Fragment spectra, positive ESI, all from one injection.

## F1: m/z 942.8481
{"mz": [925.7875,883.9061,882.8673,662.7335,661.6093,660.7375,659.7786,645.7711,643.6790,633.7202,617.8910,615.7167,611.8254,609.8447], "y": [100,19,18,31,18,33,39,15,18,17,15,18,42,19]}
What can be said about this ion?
Tentative composition C60H112NO6+. Retention 71.3 min.

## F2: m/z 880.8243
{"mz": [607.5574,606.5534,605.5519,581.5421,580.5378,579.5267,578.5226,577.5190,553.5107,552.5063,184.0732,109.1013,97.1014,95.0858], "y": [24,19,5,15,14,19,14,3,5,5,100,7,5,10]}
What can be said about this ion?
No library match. No formula scored well. Fragments with one fitting formula: 109.1013 C8H13+, 97.1014 C7H13+, 95.0858 C7H11+. Retention 71.4 min.

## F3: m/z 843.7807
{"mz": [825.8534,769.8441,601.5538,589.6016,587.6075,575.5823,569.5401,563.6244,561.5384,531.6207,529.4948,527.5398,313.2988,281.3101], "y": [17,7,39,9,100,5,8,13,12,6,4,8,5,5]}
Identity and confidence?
Tentative composition C55H103O5+. This scan alone may not settle the call. Retention 71.4 min.

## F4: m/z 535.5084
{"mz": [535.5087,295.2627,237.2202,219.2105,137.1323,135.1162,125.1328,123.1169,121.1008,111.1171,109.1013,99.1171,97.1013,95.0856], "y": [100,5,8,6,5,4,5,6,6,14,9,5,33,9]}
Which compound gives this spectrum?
Tentative composition C35H67O3+. (p = 0.58). Retention 71.4 min.
Annotated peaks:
95.0856 C7H11+
97.1013 C7H13+
99.1171 C7H15+
109.1013 C8H13+
111.1171 C8H15+
121.1008 C9H13+
123.1169 C9H15+
125.1328 C9H17+
135.1162 C10H15+
137.1323 C10H17+
219.2105 C16H27+
295.2627 C19H35O2+
535.5087 C35H67O3+ precursor

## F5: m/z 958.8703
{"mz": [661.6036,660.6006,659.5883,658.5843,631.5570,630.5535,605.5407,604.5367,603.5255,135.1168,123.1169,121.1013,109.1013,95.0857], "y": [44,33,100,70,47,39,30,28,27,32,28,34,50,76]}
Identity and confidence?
Composition C61H114NO6+; not identified further. What was isolated is the M+2 isotope of that ion. Retention 71.5 min.

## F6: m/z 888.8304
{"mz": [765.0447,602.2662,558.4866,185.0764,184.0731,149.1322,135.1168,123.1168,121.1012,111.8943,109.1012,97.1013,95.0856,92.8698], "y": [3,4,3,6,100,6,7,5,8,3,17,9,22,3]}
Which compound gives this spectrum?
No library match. No formula scored well. Fragments with one fitting formula: 149.1322 C11H17+, 135.1168 C10H15+, 121.1012 C9H13+, 109.1012 C8H13+, 97.1013 C7H13+, 95.0856 C7H11+. Retention 71.6 min.

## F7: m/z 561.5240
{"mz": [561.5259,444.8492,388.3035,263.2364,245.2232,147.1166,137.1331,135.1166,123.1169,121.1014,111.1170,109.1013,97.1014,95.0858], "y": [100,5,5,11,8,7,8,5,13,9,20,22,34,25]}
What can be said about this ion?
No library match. Tentative formulas, best first: C37H69O3+ (score 0.73, explains 63%). The first would be C37H68O3 as [M+H]+. Under C37H69O3+: peaks explained: 263.2364 C18H31O+, 147.1166 C11H15+, 137.1331 C10H17+, 135.1166 C10H15+, 123.1169 C9H15+, 121.1014 C9H13+, 111.1170 C8H15+, 109.1013 C8H13+, 97.1014 C7H13+, 95.0858 C7H11+. Retention 71.6 min.

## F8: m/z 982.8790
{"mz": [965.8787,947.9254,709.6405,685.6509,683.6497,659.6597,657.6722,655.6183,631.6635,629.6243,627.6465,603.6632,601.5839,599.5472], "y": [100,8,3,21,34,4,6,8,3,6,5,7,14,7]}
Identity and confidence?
Tentative composition C63H116NO6+. Likely class: Glycerolipids. (p = 0.75). Retention 71.6 min.
Annotated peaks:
627.6465 C44H83O+
629.6243 C43H81O2+
685.6509 C46H85O3+
965.8787 C63H115NO5+•

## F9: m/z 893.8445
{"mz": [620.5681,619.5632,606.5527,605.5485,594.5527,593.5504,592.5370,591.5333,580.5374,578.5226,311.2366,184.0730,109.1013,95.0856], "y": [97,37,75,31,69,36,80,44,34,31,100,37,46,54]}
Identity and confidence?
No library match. No formula scored well. Fragments with one fitting formula: 109.1013 C8H13+, 95.0856 C7H11+. Retention 71.7 min.

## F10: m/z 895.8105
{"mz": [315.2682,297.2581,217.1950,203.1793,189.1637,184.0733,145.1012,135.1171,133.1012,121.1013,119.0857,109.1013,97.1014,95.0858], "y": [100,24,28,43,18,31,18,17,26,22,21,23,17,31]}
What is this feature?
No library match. No formula scored well. Fragments with one fitting formula: 145.1012 C11H13+, 135.1171 C10H15+, 133.1012 C10H13+, 121.1013 C9H13+, 119.0857 C9H11+, 109.1013 C8H13+, 97.1014 C7H13+, 95.0858 C7H11+. Retention 71.7 min.

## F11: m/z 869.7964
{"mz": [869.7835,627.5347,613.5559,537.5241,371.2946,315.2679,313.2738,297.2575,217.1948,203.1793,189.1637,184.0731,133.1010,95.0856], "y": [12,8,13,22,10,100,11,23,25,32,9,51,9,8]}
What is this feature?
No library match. No formula scored well. Fragments with one fitting formula: 133.1010 C10H13+, 95.0856 C7H11+. Retention 71.7 min.

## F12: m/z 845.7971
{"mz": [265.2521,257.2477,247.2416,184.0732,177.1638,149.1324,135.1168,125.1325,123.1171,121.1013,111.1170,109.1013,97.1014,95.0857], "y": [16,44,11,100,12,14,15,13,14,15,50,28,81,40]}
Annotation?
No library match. No formula scored well. Fragments with one fitting formula: 149.1324 C11H17+, 135.1168 C10H15+, 125.1325 C9H17+, 123.1171 C9H15+, 121.1013 C9H13+, 111.1170 C8H15+, 109.1013 C8H13+, 97.1014 C7H13+, 95.0857 C7H11+. Retention 71.9 min.

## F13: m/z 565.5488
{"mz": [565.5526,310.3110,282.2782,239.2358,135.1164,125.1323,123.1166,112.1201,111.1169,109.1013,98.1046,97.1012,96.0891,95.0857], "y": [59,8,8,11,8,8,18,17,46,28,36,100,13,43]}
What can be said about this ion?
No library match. No formula scored well. Fragments with one fitting formula: 135.1164 C10H15+, 125.1323 C9H17+, 123.1166 C9H15+, 111.1169 C8H15+, 109.1013 C8H13+, 97.1012 C7H13+, 95.0857 C7H11+. Retention 71.9 min.

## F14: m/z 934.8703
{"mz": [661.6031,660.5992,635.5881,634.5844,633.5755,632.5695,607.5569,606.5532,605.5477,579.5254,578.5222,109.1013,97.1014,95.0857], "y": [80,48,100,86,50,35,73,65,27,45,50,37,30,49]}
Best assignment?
Tentative composition C59H114NO6+. What was isolated is the M+2 isotope of that ion. Retention 72.0 min.

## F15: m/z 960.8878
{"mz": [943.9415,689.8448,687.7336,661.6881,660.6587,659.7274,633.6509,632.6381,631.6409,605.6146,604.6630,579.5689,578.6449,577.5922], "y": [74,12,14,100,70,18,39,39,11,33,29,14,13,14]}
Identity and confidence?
Tentative composition C61H116NO6+. What was isolated is the M+2 isotope of that ion. Retention 72.0 min.

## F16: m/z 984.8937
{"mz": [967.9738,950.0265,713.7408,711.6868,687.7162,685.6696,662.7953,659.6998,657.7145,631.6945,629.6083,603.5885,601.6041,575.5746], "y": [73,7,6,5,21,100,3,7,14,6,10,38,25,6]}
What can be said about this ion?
Tentative composition C63H118NO6+. Retention 72.1 min.

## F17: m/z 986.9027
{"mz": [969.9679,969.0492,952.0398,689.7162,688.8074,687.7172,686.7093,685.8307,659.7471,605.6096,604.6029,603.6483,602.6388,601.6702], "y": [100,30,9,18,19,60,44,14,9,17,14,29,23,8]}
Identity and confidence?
Tentative composition C63H118NO6+. What was isolated is the M+2 isotope of that ion. Retention 72.2 min.

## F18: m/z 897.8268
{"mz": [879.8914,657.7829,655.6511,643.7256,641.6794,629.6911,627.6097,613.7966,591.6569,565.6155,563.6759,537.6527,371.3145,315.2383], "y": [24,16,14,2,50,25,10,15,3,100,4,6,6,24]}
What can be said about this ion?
Composition C59H109O5+; not identified further. This scan alone may not settle the call. Retention 72.4 min.

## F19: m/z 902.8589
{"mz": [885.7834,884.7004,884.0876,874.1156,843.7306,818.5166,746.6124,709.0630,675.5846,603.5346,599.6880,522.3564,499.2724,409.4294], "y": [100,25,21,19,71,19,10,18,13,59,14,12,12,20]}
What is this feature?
Tentative composition C58H112NO5+. This scan alone may not settle the call. Retention 72.5 min.

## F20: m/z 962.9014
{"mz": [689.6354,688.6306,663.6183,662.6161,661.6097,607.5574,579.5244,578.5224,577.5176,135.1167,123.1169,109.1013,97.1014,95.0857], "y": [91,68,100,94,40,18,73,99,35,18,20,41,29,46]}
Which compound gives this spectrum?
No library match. No formula scored well. Fragments with one fitting formula: 135.1167 C10H15+, 123.1169 C9H15+, 109.1013 C8H13+, 97.1014 C7H13+, 95.0857 C7H11+. Retention 72.6 min.

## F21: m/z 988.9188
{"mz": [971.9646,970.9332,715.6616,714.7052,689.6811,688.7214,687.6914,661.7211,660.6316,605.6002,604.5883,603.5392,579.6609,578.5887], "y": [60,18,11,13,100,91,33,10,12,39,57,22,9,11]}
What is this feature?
Tentative composition C63H120NO6+. What was isolated is the M+2 isotope of that ion. Retention 72.6 min.

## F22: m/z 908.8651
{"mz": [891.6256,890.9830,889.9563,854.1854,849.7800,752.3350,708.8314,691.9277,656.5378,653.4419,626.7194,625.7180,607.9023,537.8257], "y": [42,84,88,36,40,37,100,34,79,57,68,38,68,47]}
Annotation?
Tentative composition C57H114NO6+. Retention 72.7 min.

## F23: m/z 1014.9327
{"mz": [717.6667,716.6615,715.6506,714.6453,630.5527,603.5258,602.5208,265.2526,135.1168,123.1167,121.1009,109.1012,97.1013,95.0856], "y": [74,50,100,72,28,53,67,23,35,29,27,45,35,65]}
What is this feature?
Tentative composition C65H122NO6+. What was isolated is the M+2 isotope of that ion. Retention 72.8 min.

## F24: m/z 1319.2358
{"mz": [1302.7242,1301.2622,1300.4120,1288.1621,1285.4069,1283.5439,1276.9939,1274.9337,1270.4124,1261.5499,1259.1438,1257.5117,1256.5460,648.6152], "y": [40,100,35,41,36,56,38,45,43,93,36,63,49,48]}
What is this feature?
Tentative composition C90H160NO4+. Another ion of the same compound would help confirm this. Retention 72.9 min.

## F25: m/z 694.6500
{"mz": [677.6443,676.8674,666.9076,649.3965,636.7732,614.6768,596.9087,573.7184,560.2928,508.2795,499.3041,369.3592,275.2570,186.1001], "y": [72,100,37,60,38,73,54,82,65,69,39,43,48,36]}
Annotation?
Tentative composition C47H84NO2+. This scan alone may not settle the call. Retention 73.0 min.

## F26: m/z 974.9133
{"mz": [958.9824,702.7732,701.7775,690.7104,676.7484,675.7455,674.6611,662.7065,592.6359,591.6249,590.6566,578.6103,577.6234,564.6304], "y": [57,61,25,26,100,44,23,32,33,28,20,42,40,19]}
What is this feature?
Tentative composition C62H120NO6+. Retention 73.0 min.

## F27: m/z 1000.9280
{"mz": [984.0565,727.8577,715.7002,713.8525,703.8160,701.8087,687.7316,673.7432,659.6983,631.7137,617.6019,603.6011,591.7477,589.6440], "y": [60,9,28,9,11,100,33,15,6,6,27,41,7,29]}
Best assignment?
Tentative composition C64H122NO6+. Retention 73.0 min.

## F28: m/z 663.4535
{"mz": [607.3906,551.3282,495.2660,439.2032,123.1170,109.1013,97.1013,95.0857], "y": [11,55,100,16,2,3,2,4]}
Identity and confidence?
[M+H]+ of C42H63O4P, probably Tris(2,4-di-tert-butylphenyl)phosphate, CC(C)(C)c1ccc(OP(=O)(Oc2ccc(C(C)(C)C)cc2C(C)(C)C)Oc2ccc(C(C)(C)C)cc2C(C)(C)C)c(C(C)(C)C)c1. Likely class: Organic phosphoric acids and derivatives. (p = 0.80). Retention 73.2 min.
Structure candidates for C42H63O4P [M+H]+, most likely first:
0.80 Tris(2,4-di-tert-butylphenyl)phosphate, CC(C)(C)c1ccc(OP(=O)(Oc2ccc(C(C)(C)C)cc2C(C)(C)C)Oc2ccc(C(C)(C)C)cc2C(C)(C)C)c(C(C)(C)C)c1
0.04 tris(3,5-ditert-butylphenyl) phosphate, CC(C)(C)c1cc(OP(=O)(Oc2cc(C(C)(C)C)cc(C(C)(C)C)c2)Oc2cc(C(C)(C)C)cc(C(C)(C)C)c2)cc(C(C)(C)C)c1
0.16 not listed
Annotated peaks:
95.0857 C7H11+
439.2032 C26H32O4P+
495.2660 C30H40O4P+
551.3282 C34H48O4P+
607.3906 C38H56O4P+

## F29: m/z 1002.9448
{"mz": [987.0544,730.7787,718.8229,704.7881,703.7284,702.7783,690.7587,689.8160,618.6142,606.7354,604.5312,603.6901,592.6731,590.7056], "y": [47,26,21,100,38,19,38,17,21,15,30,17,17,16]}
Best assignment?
Tentative composition C64H124NO6+. Retention 73.6 min.

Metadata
Source: Homo sapiens
Acquired on: LTQ Orbitrap Velos
Time: 7 h
Method: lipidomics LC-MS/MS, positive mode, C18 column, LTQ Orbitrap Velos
Treatment: mock infection
Strain: Calu-3
Extract: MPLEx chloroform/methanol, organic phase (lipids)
Material: cultured lung cells, lipid extract
Project: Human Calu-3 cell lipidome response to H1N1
Tags: omics, lipidomics, H7N9
